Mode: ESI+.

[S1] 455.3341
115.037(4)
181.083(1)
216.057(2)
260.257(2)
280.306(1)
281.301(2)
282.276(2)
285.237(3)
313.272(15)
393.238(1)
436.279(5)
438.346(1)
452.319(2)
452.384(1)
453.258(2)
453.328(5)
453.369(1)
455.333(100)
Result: Tentative composition C24H48NaO6+. A better scan would help confirm this. Elutes at 6.4 min.

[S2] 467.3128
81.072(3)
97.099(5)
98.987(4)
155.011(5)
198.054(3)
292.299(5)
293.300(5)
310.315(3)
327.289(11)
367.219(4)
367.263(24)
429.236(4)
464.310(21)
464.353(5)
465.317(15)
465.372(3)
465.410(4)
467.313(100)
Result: Tentative composition C30H43O4+. Elutes at 6.4 min.

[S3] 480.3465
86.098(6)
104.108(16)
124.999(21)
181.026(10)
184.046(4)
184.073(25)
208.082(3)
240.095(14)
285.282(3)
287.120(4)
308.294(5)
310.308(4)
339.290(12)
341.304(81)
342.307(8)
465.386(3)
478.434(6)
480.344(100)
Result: C24H51NO6P+; most likely C24H50NO6P as [M+H]+. No structure assigned. Confidence 0.86. Elutes at 6.4 min.
Peak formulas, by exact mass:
104.108: C5H14NO+
124.999: C2H6O4P+
181.026: C5H10O5P+
184.073: C5H15NO4P+
308.294: C20H38NO+
310.308: C20H40NO+
339.290: C21H39O3+
341.304: C21H41O3+
480.344: C24H51NO6P+ precursor

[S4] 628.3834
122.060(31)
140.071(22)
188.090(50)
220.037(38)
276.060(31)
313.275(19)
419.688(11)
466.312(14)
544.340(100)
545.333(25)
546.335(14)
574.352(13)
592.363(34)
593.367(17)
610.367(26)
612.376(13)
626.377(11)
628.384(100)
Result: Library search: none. No confident formula. Neutral losses: 2 H2O to 592.363, 3 H2O to 574.352. Fragments with one fitting formula: 140.071 C7H10NO2+. Elutes at 6.4 min.

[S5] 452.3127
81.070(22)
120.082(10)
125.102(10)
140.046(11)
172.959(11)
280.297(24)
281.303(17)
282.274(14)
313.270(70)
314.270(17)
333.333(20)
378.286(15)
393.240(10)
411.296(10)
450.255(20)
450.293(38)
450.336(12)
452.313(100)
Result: Tentative composition C22H47NO6P+. A better scan would help confirm this. Elutes at 6.4 min.

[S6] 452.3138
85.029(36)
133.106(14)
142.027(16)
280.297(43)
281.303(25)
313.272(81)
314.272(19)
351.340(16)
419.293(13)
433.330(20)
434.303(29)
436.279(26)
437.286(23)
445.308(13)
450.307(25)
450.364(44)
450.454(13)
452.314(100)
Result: Tentative composition C22H47NO6P+. A better scan would help confirm this. Elutes at 6.5 min.

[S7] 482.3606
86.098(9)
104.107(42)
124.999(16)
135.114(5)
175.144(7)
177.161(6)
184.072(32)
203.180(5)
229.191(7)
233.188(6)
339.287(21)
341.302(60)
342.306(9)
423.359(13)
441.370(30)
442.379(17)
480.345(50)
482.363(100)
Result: Likely the lipid LPC O-16:0 (C24H52NO6P, [M+H]+). A better scan would help confirm this. Confidence 0.76. Elutes at 6.5 min.
Peak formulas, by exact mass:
86.098: C5H12N+
104.107: C5H14NO+
124.999: C2H6O4P+
184.072: C5H15NO4P+
203.180: C15H23+
233.188: C16H25O+
339.287: C21H39O3+
341.302: C21H41O3+
423.359: C23H52O4P+ (CHNO2 lost)
482.363: C24H53NO6P+ precursor

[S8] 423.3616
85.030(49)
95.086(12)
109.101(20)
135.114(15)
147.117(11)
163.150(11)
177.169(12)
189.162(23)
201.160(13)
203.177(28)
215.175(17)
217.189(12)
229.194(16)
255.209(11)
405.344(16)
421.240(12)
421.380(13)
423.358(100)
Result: Tentative composition C30H47O+. Elutes at 6.5 min.

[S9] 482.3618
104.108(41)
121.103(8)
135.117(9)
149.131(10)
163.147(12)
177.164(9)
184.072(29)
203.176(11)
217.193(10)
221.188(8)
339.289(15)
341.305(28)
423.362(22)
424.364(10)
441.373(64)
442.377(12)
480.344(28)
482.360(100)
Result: The ion is C24H53NO6P+. A better scan would help confirm this. Elutes at 6.5 min.

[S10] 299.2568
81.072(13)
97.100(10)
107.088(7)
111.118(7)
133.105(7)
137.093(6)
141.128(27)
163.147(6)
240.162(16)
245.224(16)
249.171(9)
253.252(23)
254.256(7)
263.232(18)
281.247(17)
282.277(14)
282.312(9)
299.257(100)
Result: The ion is C18H35O3+. A better scan would help confirm this. Elutes at 6.5 min.

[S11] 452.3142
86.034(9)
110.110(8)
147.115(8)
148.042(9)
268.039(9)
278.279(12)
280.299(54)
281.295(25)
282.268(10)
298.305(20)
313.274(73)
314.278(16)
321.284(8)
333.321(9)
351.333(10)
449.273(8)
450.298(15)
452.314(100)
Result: Tentative composition C22H47NO6P+. A better scan would help confirm this. Elutes at 6.5 min.

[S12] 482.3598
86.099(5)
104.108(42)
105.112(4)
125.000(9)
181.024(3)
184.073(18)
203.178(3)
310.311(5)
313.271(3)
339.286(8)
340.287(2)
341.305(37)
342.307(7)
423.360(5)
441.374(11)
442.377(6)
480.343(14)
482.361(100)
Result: Likely the lipid LPC O-16:0 (C24H52NO6P, [M+H]+). Confidence 0.78. Elutes at 6.5 min.
Peak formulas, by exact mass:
104.108: C5H14NO+
125.000: C2H6O4P+
181.024: C5H10O5P+
184.073: C5H15NO4P+
203.178: C15H23+
310.311: C20H40NO+
313.271: C19H37O3+
339.286: C21H39O3+
341.305: C21H41O3+
423.360: C23H52O4P+ (CHNO2 lost)
482.361: C24H53NO6P+ precursor

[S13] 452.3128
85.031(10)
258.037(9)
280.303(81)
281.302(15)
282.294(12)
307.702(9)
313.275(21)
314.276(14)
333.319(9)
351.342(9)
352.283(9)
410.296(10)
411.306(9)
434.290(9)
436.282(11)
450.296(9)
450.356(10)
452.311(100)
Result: Tentative composition C22H47NO6P+. A better scan would help confirm this. Elutes at 6.5 min.

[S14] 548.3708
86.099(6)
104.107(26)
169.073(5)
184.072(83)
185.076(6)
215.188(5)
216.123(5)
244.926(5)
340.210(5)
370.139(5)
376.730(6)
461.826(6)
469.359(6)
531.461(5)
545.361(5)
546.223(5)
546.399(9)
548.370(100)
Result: Likely the lipid LPC 20:2 (C28H54NO7P, [M+H]+). Confidence 0.74. Elutes at 6.5 min.
Peak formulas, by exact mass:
104.107: C5H14NO+
184.072: C5H15NO4P+
216.123: C10H18NO4+
548.370: C28H55NO7P+ precursor

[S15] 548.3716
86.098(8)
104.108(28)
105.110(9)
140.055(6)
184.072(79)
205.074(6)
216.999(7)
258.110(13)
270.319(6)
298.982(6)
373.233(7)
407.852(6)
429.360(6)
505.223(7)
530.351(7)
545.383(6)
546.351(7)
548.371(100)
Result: A weak lead: LPC 20:2, C28H54NO7P, [M+H]+. Confidence 0.60. Elutes at 6.6 min.
Peak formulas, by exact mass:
104.108: C5H14NO+
184.072: C5H15NO4P+
373.233: C16H38O7P+
548.371: C28H55NO7P+ precursor

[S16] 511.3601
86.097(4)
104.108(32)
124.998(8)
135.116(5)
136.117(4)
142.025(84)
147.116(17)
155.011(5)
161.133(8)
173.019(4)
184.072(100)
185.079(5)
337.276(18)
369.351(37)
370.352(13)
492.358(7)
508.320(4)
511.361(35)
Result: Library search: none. No confident formula. Fragments with one fitting formula: 161.133 C12H17+, 147.116 C11H15+, 104.108 C5H14NO+. Often a marker: 104.108 (choline); isomers are possible. Elutes at 6.6 min.

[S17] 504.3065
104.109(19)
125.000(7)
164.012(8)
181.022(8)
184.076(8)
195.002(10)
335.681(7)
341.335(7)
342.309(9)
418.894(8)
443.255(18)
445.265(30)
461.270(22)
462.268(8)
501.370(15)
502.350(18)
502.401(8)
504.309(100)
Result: The ion is C23H48NNaO7P+. A better scan would help confirm this. Elutes at 6.6 min.

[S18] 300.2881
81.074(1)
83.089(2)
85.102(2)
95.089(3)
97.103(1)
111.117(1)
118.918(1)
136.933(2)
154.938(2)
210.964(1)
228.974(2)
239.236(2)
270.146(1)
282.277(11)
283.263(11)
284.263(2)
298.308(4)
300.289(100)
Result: [M+H]+ of C18H37NO2; a weak lead is Palmitoylethanolamide, CCCCCCCCCCCCCCCC(=O)NCCO or something close to it. Confidence 0.56. Elutes at 6.6 min.
Possible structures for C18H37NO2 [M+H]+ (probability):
0.22 Palmitoylethanolamide, CCCCCCCCCCCCCCCC(=O)NCCO
0.78 none of these
Peak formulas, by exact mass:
85.102: C6H13+
111.117: C8H15+
239.236: C16H31O+ (C2H7NO lost)
282.277: C18H36NO+ (H2O lost)
283.263: C18H35O2+ (NH3 lost)
300.289: C18H38NO2+ precursor

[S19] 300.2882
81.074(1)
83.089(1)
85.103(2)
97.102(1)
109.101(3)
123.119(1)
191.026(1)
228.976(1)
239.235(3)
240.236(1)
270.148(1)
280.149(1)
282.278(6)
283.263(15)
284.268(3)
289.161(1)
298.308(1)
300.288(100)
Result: Likely Palmitoylethanolamide, CCCCCCCCCCCCCCCC(=O)NCCO or a close isomer (C18H37NO2, [M+H]+). A better scan would help confirm this. Confidence 0.82. Elutes at 6.6 min.
Possible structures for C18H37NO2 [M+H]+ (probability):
0.32 Palmitoylethanolamide, CCCCCCCCCCCCCCCC(=O)NCCO
0.68 none of these
Peak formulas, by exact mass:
97.102: C7H13+
109.101: C8H13+
239.235: C16H31O+ (C2H7NO lost)
282.278: C18H36NO+ (H2O lost)
283.263: C18H35O2+ (NH3 lost)
300.288: C18H38NO2+ precursor

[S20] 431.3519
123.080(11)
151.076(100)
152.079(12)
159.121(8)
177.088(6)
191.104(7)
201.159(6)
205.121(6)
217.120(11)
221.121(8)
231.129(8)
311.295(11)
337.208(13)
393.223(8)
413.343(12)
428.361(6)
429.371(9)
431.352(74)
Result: Tentative composition C28H47O3+. Confidence 0.53. Elutes at 6.6 min.
Peak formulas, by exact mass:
123.080: C8H11O+
151.076: C9H11O2+
205.121: C13H17O2+
311.295: C20H39O2+
413.343: C28H45O2+ (H2O lost)
431.352: C28H47O3+ precursor

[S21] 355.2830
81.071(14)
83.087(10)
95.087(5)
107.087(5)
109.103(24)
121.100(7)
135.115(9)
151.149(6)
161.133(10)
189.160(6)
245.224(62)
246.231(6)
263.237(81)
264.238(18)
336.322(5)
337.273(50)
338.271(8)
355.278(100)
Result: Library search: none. No confident formula. Neutral losses: H2O to 337.273. Elutes at 6.6 min.

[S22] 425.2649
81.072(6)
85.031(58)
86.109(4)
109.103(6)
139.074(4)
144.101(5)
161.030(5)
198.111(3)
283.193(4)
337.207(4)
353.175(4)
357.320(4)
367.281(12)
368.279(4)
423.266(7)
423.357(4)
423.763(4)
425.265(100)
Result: Tentative composition C27H37O4+. A better scan would help confirm this. Elutes at 6.6 min.

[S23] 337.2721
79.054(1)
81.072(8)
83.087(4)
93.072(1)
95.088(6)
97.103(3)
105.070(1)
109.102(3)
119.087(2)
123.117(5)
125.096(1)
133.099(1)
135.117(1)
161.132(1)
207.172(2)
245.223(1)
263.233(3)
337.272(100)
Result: The ion is C21H37O3+. A better scan would help confirm this. Elutes at 6.7 min.

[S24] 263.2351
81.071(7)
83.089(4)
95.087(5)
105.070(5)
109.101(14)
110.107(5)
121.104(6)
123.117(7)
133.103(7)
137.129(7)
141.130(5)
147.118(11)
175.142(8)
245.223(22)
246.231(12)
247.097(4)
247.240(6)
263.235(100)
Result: The ion is C18H31O+. Possibly formed in the source. Elutes at 6.7 min.

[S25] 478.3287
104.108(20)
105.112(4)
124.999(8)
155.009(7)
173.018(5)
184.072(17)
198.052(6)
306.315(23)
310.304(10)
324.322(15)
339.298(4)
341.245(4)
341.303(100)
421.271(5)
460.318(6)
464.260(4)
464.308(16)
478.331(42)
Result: A weak lead: LPC 16:0, C24H50NO7P, [M+H-H2O]+. A better scan would help confirm this. Confidence 0.63. Elutes at 6.7 min.
Peak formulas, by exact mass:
104.108: C5H14NO+
124.999: C2H6O4P+
155.009: C3H8O5P+
184.072: C5H15NO4P+
198.052: C5H13NO5P+
306.315: C21H40N+
341.303: C21H41O3+
421.271: C21H42O6P+ (C3H7N lost)
460.318: C24H47NO5P+ (H2O lost)
478.331: C24H49NO6P+ precursor

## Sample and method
Source: Homo sapiens
Mass spectrometer: impact
Sample: material: feces; method: C18 reverse phase, ESI positive, Maxis Impact HD; extract: ethanol-water (9:1); clinical group: healthy; time: day 12
Study: Malawi Legume Study
